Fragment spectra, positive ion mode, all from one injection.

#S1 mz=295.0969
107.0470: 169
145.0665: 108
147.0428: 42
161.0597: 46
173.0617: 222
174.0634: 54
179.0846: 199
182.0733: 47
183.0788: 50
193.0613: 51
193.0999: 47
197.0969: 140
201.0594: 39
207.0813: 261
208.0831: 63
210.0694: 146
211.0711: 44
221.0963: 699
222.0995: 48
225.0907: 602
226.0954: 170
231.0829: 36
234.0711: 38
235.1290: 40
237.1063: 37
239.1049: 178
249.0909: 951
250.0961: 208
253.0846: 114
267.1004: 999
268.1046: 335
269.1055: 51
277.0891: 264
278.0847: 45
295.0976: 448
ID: The ion is C18H15O4+. Another ion of the same compound would help confirm this. Observed at 3.7 min.

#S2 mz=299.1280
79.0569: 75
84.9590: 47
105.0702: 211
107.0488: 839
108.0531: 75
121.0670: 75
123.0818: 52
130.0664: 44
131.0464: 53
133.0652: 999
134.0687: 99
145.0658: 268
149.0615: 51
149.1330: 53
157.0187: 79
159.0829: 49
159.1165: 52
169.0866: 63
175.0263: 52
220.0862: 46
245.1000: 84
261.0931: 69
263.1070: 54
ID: C18H19O4+; most likely C18H18O4 as [M+H]+. No structure assigned. A better scan would help confirm this. (p = 0.84). Observed at 4.4 min.
Structure candidates for C18H18O4 [M+H]+, most likely first: Enterolactone, O=C1OCC(Cc2cccc(O)c2)C1Cc1cccc(O)c1 0.06; 3,4-bis[(4-hydroxyphenyl)methyl]oxolan-2-one, O=C1OCC(Cc2ccc(O)cc2)C1Cc1ccc(O)cc1 0.04; something else 0.90
Peak assignments: m/z 105.0702 C8H9+ (loss of C10H10O4); m/z 107.0488 C7H7O+ (loss of C11H12O3); m/z 133.0652 C9H9O+ (loss of C9H10O3); m/z 145.0658 C10H9O+ (loss of C8H10O3); m/z 159.1165 C12H15+ (loss of C6H4O4); m/z 169.0866 C9H13O3+ (loss of C9H6O); m/z 263.1070 C18H15O2+ (loss of 2 H2O)

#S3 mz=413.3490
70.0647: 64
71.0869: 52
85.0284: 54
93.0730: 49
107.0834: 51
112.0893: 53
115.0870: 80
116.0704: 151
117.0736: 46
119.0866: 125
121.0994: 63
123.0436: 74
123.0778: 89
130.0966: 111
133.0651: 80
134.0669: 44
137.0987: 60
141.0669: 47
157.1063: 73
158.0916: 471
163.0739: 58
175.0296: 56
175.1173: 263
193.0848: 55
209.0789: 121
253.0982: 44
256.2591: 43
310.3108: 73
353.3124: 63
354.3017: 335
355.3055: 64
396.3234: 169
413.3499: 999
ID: [M+H]+ of C22H44N4O3; a weak lead is C16:0 N-Acyl Arginine, CCCCCCCCCCCCCCCC(=O)NC(CCCN=C(N)N)C(=O)O or something close to it. Likely class: Carboxylic acids and derivatives. (p = 0.66). Observed at 6.2 min.
Structure candidates for C22H44N4O3 [M+H]+, most likely first: C16:0 N-Acyl Arginine, CCCCCCCCCCCCCCCC(=O)NC(CCCN=C(N)N)C(=O)O 0.66; something else 0.34
Peak assignments: m/z 70.0647 C4H8N+; m/z 85.0284 C4H5O2+; m/z 115.0870 C5H11N2O+; m/z 116.0704 C5H10NO2+; m/z 130.0966 C5H12N3O+; m/z 133.0651 C9H9O+; m/z 158.0916 C6H12N3O2+; m/z 163.0739 C8H9N3O+•; m/z 310.3108 C20H40NO+ (loss of C2H5N3O2); m/z 354.3017 C21H40NO3+ (loss of CH5N3); m/z 396.3234 C22H42N3O3+ (loss of NH3); m/z 413.3499 C22H45N4O3+ (precursor)

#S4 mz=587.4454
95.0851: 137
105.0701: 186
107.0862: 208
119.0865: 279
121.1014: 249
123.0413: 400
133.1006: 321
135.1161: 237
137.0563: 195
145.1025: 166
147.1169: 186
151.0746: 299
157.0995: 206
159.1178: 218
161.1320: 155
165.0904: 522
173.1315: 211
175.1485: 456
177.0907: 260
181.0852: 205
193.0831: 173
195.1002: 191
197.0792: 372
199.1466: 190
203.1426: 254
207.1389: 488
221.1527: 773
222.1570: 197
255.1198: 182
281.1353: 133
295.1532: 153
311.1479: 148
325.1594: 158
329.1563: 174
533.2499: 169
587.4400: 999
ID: Small ions: 161.1320 C12H17+, 147.1169 C11H15+, 133.1006 C10H13+, 121.1014 C9H13+, 107.0862 C8H11+, 105.0701 C8H9+, 95.0851 C7H11+. Observed at 8.2 min.

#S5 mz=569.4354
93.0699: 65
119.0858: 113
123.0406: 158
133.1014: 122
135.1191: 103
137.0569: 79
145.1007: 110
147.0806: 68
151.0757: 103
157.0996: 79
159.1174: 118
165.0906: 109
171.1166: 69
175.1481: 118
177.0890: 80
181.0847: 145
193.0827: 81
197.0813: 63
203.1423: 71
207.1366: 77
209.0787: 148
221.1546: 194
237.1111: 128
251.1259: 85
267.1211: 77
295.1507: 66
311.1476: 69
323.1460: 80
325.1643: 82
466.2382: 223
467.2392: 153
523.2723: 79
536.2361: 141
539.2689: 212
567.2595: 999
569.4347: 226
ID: The ion is C40H57O2+. Much of the strong signal is not assigned to this ion. Observed at 8.2 min.

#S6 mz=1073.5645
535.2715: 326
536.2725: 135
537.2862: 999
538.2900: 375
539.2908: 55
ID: Tentative composition C66H73N8O6+. Another ion of the same compound would help confirm this. Much of the strong signal is not assigned to this ion. Observed at 8.3 min.

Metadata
Species: Ceratotherium simum simum
MS platform: maXis
Preparation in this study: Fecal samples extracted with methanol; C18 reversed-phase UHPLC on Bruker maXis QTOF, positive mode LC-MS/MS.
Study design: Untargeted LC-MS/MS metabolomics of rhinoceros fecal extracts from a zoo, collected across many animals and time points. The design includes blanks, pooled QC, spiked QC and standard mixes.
Extract: methanol
Method: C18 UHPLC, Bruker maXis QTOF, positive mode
Material: feces
Study: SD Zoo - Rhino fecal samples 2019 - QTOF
Keywords: rhino, transition, fecal metabolome
MassIVE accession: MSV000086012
